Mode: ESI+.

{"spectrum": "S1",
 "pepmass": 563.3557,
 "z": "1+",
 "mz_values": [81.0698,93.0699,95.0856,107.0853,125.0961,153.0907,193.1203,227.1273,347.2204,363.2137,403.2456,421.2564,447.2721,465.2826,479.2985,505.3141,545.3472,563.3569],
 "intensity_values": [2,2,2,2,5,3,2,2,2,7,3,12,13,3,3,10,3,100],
 "ion": ["C6H9+","C7H9+","C7H11+","C8H11+","","C9H13O2+","C10H18NaO2+","C12H19O4+","C21H31O4+","C19H32NaO5+","C22H36NaO5+","C22H38NaO6+","C24H40NaO6+","C24H42NaO7+ (loss of C6H10O)","","","","precursor"]}
Result: Ion C30H52NaO8+, likely [M+Na]+ of C30H52O8; structure open. Estimated probability 0.78. Observed at 357 s.

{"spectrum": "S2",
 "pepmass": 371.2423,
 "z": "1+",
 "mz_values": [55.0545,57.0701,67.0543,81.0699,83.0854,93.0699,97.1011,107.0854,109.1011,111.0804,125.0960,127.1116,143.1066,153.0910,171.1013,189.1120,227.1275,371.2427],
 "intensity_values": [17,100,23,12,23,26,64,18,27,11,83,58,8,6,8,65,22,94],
 "ion": ["C4H7+","C4H9+","C5H7+","C6H9+","C6H11+","C7H9+","C7H13+","C8H11+","C8H13+","C7H11O+","","C8H15O+","C8H15O2+","C9H13O2+","C9H15O3+","C9H17O4+","C12H19O4+","precursor"]}
Result: Tentative composition C20H35O6+. Estimated probability 0.88. Observed at 360 s.

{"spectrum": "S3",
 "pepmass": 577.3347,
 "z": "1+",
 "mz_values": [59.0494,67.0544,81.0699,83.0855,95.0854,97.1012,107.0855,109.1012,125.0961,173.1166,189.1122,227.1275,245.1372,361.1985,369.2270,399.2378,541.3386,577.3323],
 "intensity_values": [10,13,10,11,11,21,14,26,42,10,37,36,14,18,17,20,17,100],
 "ion": ["C3H7O+","C5H7+","C6H9+","C6H11+","C7H11+","C7H13+","C8H11+","C8H13+","","C9H17O3+","C9H17O4+","C12H19O4+","","C19H30NaO5+","C20H33O6+","C21H35O7+","","precursor"]}
Result: Ion C30H50NaO9+, likely [M+Na]+ of C30H50O9; structure open. This scan alone may not settle the call. Estimated probability 0.73. Observed at 363 s.

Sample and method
Mass spectrometer: Q Exactive
Sample: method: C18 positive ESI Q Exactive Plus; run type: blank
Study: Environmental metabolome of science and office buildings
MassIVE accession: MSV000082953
